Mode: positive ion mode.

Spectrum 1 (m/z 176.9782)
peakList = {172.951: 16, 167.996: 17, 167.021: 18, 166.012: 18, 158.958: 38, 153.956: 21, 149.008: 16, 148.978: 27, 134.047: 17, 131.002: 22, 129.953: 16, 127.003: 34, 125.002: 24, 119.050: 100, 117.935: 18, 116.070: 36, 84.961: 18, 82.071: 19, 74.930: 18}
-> No confident match or formula. tR 1.1 min.

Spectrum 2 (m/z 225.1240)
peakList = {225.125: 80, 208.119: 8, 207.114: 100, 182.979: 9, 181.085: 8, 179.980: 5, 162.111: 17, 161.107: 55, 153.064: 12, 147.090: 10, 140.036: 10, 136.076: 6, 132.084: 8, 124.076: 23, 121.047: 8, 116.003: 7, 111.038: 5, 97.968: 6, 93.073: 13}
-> Losses from the precursor: H2O to 207.114, CH2O2 + H2O to 161.107. Small ions: 161.107 C10H13N2+, 136.076 C8H10NO+. tR 2.3 min.

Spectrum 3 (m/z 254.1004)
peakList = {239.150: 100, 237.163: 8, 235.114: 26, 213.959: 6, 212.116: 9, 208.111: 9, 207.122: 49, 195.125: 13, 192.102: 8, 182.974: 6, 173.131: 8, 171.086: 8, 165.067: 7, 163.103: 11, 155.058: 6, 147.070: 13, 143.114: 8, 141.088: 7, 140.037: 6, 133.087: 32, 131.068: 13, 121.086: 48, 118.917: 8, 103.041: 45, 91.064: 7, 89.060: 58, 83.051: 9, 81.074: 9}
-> Small ions: 121.086 C5H13O3+, 89.060 C4H9O2+. Possible markers: 89.060 (polyethylene glycol unit). tR 2.3 min.

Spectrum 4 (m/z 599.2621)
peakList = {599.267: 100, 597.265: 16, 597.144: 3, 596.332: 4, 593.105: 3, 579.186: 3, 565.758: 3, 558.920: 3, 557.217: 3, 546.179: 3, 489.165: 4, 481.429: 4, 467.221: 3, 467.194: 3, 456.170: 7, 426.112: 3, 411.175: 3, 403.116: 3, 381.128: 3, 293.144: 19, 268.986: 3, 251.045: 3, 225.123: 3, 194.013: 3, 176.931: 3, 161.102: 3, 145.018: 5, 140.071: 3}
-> Losses from the precursor: C5H8O4 to 467.221. Small ions: 140.071 C7H10NO2+. tR 3.1 min.

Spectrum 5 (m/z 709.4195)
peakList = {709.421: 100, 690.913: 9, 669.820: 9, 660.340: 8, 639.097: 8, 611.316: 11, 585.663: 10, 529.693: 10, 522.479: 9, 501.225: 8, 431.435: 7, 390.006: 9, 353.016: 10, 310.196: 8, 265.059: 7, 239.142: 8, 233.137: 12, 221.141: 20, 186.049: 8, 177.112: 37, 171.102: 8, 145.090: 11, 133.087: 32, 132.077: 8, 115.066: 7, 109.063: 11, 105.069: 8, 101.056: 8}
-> Best ion formula, uncertain: C31H65O17+. This scan alone may not settle the call. tR 3.2 min.

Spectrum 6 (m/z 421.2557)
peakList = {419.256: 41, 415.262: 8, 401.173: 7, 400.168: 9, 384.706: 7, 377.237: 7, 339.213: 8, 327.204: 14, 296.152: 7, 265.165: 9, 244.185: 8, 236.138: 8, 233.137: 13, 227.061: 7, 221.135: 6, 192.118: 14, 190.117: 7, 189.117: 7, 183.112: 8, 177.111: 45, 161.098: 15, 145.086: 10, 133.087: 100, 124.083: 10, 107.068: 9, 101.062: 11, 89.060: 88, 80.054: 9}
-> Small ions: 145.086 C7H13O3+, 89.060 C4H9O2+. Possible markers: 89.060 (polyethylene glycol unit). tR 3.3 min.

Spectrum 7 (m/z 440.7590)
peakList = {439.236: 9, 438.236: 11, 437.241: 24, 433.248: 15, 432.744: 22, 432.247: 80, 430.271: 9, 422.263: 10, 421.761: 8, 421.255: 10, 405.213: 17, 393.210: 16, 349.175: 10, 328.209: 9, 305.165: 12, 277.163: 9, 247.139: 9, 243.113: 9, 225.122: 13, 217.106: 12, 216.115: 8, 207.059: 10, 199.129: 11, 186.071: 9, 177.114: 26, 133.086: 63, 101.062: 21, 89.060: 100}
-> Small ions: 89.060 C4H9O2+. Possible markers: 89.060 (polyethylene glycol unit). tR 3.3 min.

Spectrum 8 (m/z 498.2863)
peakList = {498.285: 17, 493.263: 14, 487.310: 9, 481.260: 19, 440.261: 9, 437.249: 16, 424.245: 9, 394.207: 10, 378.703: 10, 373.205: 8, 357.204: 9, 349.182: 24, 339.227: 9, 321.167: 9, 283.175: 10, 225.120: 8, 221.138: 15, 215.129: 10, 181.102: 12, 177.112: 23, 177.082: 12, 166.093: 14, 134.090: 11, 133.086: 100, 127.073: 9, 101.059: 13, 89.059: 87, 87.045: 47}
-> Losses from the precursor: NH3 to 481.260. Small ions: 89.059 C4H9O2+. Possible markers: 89.059 (polyethylene glycol unit). tR 3.5 min.

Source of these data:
Organism or sample type: Homo sapiens
Acquired on: maXis impact HD
Method: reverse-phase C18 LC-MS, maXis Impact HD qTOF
Extract: 90% ethanol-water
Material: stool (fecal swab)
Study: American Gut Phase 1 - Metabolomics
Repository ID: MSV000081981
